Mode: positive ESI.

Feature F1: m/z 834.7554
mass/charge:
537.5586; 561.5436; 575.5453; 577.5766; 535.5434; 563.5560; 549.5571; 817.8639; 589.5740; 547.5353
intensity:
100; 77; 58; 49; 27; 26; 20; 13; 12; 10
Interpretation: Best ion formula, uncertain: C52H100NO6+. RT 27.6 min.

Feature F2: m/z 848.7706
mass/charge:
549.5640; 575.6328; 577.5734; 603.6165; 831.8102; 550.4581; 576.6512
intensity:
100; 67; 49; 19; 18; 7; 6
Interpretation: Best ion formula, uncertain: C53H102NO6+. This scan alone may not settle the call. RT 27.6 min.

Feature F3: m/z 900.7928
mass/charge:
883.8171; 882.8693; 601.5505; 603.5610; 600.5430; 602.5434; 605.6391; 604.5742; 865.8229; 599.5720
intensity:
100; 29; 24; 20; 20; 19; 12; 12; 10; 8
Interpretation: Best ion formula, uncertain: C57H104NO6+. What was isolated is the M+2 isotope of that ion. RT 27.5 min.

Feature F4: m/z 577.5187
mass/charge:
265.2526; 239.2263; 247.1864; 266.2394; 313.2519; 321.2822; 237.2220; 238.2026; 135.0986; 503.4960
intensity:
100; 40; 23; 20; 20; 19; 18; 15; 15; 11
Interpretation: Best ion formula, uncertain: C37H69O4+. RT 27.7 min.

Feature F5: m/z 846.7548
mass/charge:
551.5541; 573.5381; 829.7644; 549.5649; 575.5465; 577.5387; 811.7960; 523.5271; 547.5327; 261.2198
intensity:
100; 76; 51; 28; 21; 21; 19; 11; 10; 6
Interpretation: Best ion formula, uncertain: C53H100NO6+. RT 27.5 min.

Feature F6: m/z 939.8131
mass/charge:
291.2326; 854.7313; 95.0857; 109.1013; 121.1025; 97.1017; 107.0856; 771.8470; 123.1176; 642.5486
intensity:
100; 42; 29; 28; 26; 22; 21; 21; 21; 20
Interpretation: Best ion formula, uncertain: C59H107N2O6+. Another ion of the same compound would help confirm this. RT 27.6 min.
Assigned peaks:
642.5486: C41H72NO4+
291.2326: C19H31O2+
123.1176: C9H15+
109.1013: C8H13+
107.0856: C8H11+
97.1017: C7H13+
95.0857: C7H11+

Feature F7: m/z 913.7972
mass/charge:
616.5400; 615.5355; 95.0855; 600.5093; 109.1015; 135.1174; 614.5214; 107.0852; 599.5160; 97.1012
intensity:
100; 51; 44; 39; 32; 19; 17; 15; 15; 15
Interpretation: Best ion formula, uncertain: C57H105N2O6+. Another ion of the same compound would help confirm this. RT 27.5 min.
Assigned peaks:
615.5355: C40H71O4+
599.5160: C38H67N2O3+
135.1174: C10H15+
109.1015: C8H13+
107.0852: C8H11+
97.1012: C7H13+
95.0855: C7H11+

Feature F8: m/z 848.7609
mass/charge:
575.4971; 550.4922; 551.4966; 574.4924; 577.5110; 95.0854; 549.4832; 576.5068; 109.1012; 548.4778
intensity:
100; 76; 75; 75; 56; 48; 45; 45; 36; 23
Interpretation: Composition C53H100NO6+; not identified further. What was isolated is the M+2 isotope of that ion. RT 27.4 min.

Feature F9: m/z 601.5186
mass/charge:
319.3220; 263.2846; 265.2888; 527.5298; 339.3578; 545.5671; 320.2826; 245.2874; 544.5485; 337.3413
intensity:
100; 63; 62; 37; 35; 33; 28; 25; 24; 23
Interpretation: Best ion formula, uncertain: C39H69O4+. This scan alone may not settle the call. RT 27.4 min.

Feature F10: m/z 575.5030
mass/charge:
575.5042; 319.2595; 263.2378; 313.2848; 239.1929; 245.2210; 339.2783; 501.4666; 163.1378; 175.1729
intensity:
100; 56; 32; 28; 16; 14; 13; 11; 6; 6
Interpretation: Composition C37H67O4+; not identified further. This scan alone may not settle the call. RT 27.8 min.

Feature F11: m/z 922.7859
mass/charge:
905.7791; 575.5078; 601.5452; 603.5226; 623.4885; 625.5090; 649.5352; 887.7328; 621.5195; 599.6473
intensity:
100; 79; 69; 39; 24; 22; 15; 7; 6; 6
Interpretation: Best ion formula, uncertain: C59H104NO6+. Class: Glycerolipids. RT 27.3 min.
Assigned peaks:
625.5090: C40H67NO4+•
603.5226: C38H69NO4+•
601.5452: C39H71NO3+•
575.5078: C40H65NO+•

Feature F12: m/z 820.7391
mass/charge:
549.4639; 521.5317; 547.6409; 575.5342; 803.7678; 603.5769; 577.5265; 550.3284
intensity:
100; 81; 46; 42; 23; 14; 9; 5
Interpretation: Best ion formula, uncertain: C51H98NO6+. RT 27.1 min.

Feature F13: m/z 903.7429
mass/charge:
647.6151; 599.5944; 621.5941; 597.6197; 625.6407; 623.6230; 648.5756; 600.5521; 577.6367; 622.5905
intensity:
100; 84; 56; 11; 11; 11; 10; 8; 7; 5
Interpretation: C57H100NaO6+; most likely C57H100O6 as [M+Na]+. No structure assigned. Class: Glycerolipids. This scan alone may not settle the call. RT 27.6 min.
Assigned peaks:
647.6151: C46H79O+
621.5941: C42H78NaO+
597.6197: C39H81O3+

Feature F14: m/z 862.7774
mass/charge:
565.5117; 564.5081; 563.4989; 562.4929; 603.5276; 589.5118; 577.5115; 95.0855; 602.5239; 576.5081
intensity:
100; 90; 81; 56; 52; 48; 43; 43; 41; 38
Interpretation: Best ion formula, uncertain: C54H102NO6+. What was isolated is the M+2 isotope of that ion. RT 27.5 min.

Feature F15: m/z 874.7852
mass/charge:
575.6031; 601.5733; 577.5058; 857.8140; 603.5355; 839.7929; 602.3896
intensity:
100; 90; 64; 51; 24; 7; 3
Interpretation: Best ion formula, uncertain: C55H104NO6+. This scan alone may not settle the call. RT 27.7 min.
Assigned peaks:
603.5355: C39H71O4+
577.5058: C36H67NO4+•

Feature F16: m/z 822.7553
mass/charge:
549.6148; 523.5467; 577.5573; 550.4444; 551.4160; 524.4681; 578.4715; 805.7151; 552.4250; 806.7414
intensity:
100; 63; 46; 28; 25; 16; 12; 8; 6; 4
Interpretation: Best ion formula, uncertain: C51H100NO6+. This scan alone may not settle the call. RT 27.6 min.

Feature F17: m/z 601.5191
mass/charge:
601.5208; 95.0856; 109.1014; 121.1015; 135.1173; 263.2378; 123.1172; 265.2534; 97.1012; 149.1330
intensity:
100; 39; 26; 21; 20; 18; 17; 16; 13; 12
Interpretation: Best ion formula, uncertain: C39H69O4+. RT 27.7 min.
Assigned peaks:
601.5208: C39H69O4+ precursor
265.2534: C18H33O+
263.2378: C18H31O+
149.1330: C11H17+
135.1173: C10H15+
123.1172: C9H15+
121.1015: C9H13+
109.1014: C8H13+
97.1012: C7H13+
95.0856: C7H11+

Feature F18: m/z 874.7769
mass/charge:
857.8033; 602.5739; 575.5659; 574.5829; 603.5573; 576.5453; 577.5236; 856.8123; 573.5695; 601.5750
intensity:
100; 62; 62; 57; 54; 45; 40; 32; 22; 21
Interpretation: Best ion formula, uncertain: C55H102NO6+. What was isolated is the M+2 isotope of that ion. RT 27.2 min.

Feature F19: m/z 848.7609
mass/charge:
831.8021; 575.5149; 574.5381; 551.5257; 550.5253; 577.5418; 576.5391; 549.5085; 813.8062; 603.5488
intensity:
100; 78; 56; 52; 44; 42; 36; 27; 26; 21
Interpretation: Composition C53H100NO6+; not identified further. What was isolated is the M+2 isotope of that ion. RT 27.4 min.

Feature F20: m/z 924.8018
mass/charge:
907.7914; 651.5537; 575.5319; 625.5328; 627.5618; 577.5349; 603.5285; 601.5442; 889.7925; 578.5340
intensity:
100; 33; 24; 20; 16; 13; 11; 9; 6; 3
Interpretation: Best ion formula, uncertain: C59H106NO6+. RT 27.5 min.

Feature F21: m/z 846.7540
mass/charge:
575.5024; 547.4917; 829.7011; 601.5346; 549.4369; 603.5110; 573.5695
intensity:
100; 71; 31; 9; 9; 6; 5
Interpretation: Composition C53H100NO6+; not identified further. This scan alone may not settle the call. RT 27.2 min.

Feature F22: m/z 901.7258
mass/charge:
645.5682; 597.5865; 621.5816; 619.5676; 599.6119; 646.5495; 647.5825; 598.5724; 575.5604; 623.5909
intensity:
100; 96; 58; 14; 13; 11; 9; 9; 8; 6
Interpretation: Composition C57H98NaO6+; not identified further. This scan alone may not settle the call. RT 27.2 min.

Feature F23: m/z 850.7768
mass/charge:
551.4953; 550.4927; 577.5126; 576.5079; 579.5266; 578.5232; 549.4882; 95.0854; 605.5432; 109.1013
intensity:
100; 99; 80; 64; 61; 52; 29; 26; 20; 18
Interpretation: Composition C53H102NO6+; not identified further. What was isolated is the M+2 isotope of that ion. RT 27.7 min.

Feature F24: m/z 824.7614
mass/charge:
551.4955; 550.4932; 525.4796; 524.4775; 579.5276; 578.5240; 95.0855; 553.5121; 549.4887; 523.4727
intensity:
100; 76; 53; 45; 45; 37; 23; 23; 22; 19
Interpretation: Best ion formula, uncertain: C51H100NO6+. What was isolated is the M+2 isotope of that ion. RT 27.7 min.

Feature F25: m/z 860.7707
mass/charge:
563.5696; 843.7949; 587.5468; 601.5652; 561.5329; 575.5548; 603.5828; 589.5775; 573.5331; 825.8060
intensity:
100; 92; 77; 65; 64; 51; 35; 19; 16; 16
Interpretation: Best ion formula, uncertain: C54H102NO6+. RT 27.6 min.

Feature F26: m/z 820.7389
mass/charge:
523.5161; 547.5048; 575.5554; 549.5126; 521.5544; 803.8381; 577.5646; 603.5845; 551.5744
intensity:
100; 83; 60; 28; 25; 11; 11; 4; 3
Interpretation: Composition C51H98NO6+; not identified further. This scan alone may not settle the call. RT 27.3 min.

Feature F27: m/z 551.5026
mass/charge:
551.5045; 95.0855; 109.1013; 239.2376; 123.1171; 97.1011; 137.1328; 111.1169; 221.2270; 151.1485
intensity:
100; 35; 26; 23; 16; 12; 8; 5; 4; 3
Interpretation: Composition C35H67O4+; not identified further. Class: Glycerolipids. RT 27.8 min.
Assigned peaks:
551.5045: C35H67O4+ precursor
239.2376: C16H31O+
221.2270: C16H29+
151.1485: C11H19+
137.1328: C10H17+
123.1171: C9H15+
111.1169: C8H15+
109.1013: C8H13+
97.1011: C7H13+
95.0855: C7H11+

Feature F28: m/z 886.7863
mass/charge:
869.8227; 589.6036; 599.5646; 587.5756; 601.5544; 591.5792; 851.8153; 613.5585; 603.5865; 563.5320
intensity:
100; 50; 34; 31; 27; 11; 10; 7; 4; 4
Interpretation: Best ion formula, uncertain: C56H104NO6+. RT 27.6 min.

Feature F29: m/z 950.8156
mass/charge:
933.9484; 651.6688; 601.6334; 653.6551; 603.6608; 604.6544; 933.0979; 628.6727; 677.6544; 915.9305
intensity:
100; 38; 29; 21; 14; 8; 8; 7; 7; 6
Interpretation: Best ion formula, uncertain: C61H108NO6+. This scan alone may not settle the call. RT 27.5 min.

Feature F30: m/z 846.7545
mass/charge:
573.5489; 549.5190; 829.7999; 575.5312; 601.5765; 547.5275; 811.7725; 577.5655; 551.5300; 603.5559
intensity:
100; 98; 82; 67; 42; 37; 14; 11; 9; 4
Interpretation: Composition C53H100NO6+; not identified further. This scan alone may not settle the call. RT 27.3 min.

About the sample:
Acquired on: LTQ Velos ETD
Study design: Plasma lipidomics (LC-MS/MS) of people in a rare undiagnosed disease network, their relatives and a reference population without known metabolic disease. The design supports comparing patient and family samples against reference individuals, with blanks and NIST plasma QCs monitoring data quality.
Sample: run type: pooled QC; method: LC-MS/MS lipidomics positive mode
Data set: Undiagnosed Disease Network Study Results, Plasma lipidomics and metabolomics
